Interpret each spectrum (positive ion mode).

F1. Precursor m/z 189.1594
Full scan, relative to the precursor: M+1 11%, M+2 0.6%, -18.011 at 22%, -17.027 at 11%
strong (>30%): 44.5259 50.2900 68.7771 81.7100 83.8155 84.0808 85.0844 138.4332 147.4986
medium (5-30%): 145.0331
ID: Composition C9H21N2O2+; not identified further. Much of the strong signal is not assigned to this ion. tR 721 s. CE 50.

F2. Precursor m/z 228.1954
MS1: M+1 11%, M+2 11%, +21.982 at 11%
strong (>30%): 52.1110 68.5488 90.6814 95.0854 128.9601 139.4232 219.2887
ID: Composition C13H26NO2+; not identified further. A better scan would help confirm this. Much of the strong signal is not assigned to this ion. tR 720 s. CE 50.

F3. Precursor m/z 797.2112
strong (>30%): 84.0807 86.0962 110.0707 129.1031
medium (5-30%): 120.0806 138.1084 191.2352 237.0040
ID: Low-mass fragments fit 120.0806 C8H10N+, 110.0707 C5H8N3+, 86.0962 C5H12N+, 84.0807 C5H10N+. Commonly read as 120.0806 (phenylalanine immonium), 110.0707 (histidine immonium), 86.0962 (leucine or isoleucine immonium), though other structures fit. The spectrum may be mixed. tR 719 s. CE 50.

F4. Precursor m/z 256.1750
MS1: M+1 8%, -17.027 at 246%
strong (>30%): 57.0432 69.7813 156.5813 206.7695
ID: Best ion formula, uncertain: C10H26NO6+. Another ion of the same compound would help confirm this. Much of the strong signal is not assigned to this ion. tR 721 s. CE 50.

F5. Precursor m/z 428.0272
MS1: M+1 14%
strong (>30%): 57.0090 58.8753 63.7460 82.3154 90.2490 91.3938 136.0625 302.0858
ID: Reads as inorganic or metal-containing ion. A better scan would help confirm this. Estimated probability 0.78. tR 721 s. CE 50.

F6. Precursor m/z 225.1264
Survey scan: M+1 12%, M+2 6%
strong (>30%): 58.0650 [C3H8N+] 168.0691 [C5H14NO3S+] 225.1269 [C8H21N2O3S+ (precursor)]
medium (5-30%): 50.8833 68.6663 78.8208 95.4058 125.4916 126.2221 180.2478 191.4847
ID: Composition C8H21N2O3S+; not identified further. Estimated probability 0.99. tR 718 s. CE 50.
Possible structures for C8H21N2O3S [M]+ (probability): 3-aminopropyl-dimethyl-(3-sulfopropyl)azanium, C[N+](C)(CCCN)CCCS(=O)(=O)O: 0.30; something else: 0.70

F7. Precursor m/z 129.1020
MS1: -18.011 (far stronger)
strong (>30%): 112.0998 129.1020 [C6H13N2O+ (precursor)]
medium (5-30%): 49.2864 49.3479 61.4847 83.0606 [C4H7N2+] 89.8447 90.1617
ID: C6H13N2O+; most likely C6H12N2O as [M+H]+. No structure assigned. Estimated probability 0.88. tR 718 s. CE 50.
Possible structures for C6H12N2O [M+H]+ (probability): 1-oxido-4-aza-1-azoniabicyclo[2.2.2]octane, [O-][N+]12CCN(CC1)CC2: 0.24; N-(3,4,5,6-tetrahydro-2H-azepin-7-yl)hydroxylamine, ONC1=NCCCCC1: 0.14; CCC1=NCCCN1O: 0.06; something else: 0.56

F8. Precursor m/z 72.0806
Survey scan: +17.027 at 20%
strong (>30%): 72.0807 [C4H10N+ (precursor)]
medium (5-30%): 44.0495 [C2H6N+] 45.7033 50.8660 55.0542 [C4H7+] 64.2182 66.2862
ID: C4H10N+; most likely C4H9N as [M+H]+. No structure assigned. Estimated probability 0.88. tR 722 s. CE 50.
Possible structures (probability): Pyrrolidine, C1CCNC1 as [M+H]+: 0.22; 1-aminobutan-2-ol, CCC(O)CN as [M+H-H2O]+: 0.03; something else: 0.75

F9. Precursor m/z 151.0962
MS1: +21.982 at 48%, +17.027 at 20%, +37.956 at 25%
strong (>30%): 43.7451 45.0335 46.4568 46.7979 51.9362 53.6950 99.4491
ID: Composition C6H15O4+; not identified further. A better scan would help confirm this. Much of the strong signal is not assigned to this ion. tR 720 s. CE 50.

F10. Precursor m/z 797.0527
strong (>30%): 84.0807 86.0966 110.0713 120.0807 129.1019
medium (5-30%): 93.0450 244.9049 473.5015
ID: Low-mass fragments fit 129.1019 C6H13N2O+, 120.0807 C8H10N+, 110.0713 C5H8N3+, 93.0450 C5H5N2+, 86.0966 C5H12N+, 84.0807 C5H10N+. Commonly read as 120.0807 (phenylalanine immonium), 110.0713 (histidine immonium), 86.0966 (leucine or isoleucine immonium), though other structures fit. The spectrum may be mixed. tR 719 s. CE 50.

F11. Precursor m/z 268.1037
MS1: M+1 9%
strong (>30%): 136.0618 [C5H6N5+]
medium (5-30%): 76.1755 83.3457 118.9068 228.4195
ID: Composition C10H14N5O4+; not identified further. A better scan would help confirm this. Estimated probability 0.92. tR 719 s. CE 50.
Possible structures for C10H13N5O4 [M+H]+ (probability): 2-(hydroxymethyl)-5-(2-imino-1H-purin-9-yl)oxolane-3,4-diol, N=c1nc2c(c[nH]1)ncn2C1OC(CO)C(O)C1O: 0.12; Adenosine, Nc1ncnc2c1ncn2C1OC(CO)C(O)C1O: 0.05; 2-(6-aminopurin-9-yl)oxane-3,4,5-triol, Nc1ncnc2c1ncn2C1OCC(O)C(O)C1O: 0.04; something else: 0.79

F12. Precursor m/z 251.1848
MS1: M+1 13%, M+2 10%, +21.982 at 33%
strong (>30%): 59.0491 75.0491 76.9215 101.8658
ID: Best ion formula, uncertain: C12H27O5+. Much of the strong signal is not assigned to this ion. tR 721 s. CE 50.

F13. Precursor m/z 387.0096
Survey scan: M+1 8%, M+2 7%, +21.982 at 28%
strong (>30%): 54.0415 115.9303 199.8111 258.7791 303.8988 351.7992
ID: Composition C10H13KN4O8P+; not identified further. Another ion of the same compound would help confirm this. Much of the strong signal is not assigned to this ion. tR 718 s. CE 50.

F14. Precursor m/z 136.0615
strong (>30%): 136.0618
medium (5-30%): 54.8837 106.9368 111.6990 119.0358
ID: Composition C5H6N5+; not identified further. A better scan would help confirm this. tR 720 s. CE 50.

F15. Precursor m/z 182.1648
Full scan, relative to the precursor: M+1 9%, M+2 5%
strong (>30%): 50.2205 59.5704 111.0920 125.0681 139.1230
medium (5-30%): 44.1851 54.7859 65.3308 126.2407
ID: C10H20N3+; most likely C10H19N3 as [M+H]+. No structure assigned. Much of the strong signal is not assigned to this ion. tR 718 s. CE 50.

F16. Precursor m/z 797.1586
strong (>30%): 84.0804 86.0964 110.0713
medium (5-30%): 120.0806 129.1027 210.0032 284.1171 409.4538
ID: Low-mass fragments fit 120.0806 C8H10N+, 110.0713 C5H8N3+, 86.0964 C5H12N+, 84.0804 C5H10N+. Commonly read as 120.0806 (phenylalanine immonium), 110.0713 (histidine immonium), 86.0964 (leucine or isoleucine immonium), though other structures fit. The spectrum may be mixed. tR 720 s. CE 50.

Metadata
Instrument: Thermo Orbitrap Exploris 240
Run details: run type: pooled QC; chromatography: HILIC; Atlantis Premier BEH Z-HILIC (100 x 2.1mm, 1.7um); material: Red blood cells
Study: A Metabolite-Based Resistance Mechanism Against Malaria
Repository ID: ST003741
